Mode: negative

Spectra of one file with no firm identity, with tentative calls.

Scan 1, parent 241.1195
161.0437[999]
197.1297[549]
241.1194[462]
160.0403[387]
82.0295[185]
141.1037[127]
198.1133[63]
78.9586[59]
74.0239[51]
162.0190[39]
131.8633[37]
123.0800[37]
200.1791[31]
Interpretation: Losses from the precursor: CO2 to 197.1297. By mass alone: 82.0295 C4H4NO-.

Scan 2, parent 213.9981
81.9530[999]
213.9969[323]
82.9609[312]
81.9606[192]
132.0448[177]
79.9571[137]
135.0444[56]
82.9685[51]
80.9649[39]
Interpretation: Reads as inorganic or metal-containing ion.

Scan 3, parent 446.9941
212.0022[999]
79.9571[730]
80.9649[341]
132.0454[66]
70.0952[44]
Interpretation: Reads as inorganic or metal-containing ion.

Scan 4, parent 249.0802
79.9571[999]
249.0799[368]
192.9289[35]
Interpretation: C10H17O5S-; most likely C10H18O5S as [M-H]-. No structure assigned.

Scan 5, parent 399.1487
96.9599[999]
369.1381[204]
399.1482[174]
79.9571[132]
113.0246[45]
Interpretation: Tentative composition C19H27O7S-.
Assigned peaks: 399.1482 C19H27O7S- precursor; 369.1381 C18H25O6S- (CH2O lost); 113.0246 C5H5O3-; 96.9599 HO4S-

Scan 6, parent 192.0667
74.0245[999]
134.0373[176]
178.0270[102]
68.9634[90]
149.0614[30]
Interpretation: Tentatively Phenylacetylglycine, O=C(O)CNC(=O)Cc1ccccc1 or a related isomer (C10H11NO3, [M-H]-).
Ranked candidates for C10H11NO3 [M-H]-: Phenylacetylglycine, O=C(O)CNC(=O)Cc1ccccc1: 0.48; none of these: 0.52
Assigned peaks: 134.0373 C8H6O2-•; 74.0245 C2H4NO2-

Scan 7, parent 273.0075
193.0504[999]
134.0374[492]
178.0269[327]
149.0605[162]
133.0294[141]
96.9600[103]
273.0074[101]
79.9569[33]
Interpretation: [M-H]- of C10H10O7S; best candidate, uncertain: ferulic acid 4-sulfate, COc1cc(C=CC(=O)O)ccc1OS(=O)(=O)O.
Ranked candidates for C10H10O7S [M-H]-: ferulic acid 4-sulfate, COc1cc(C=CC(=O)O)ccc1OS(=O)(=O)O: 0.56; Isoferulic acid 3-sulfate, COc1ccc(C=CC(=O)O)cc1OS(=O)(=O)O: 0.09; none of these: 0.35
Assigned peaks: 273.0074 C10H9O7S- precursor; 193.0504 C10H9O4- (SO3 lost); 178.0269 C9H6O4-•; 149.0605 C9H9O2-; 134.0374 C8H6O2-•; 133.0294 C8H5O2-; 96.9600 HO4S-

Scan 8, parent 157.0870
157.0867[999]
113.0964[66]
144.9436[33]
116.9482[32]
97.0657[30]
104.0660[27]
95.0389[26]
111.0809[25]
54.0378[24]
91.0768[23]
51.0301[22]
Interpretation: Composition C8H13O3-; not identified further.
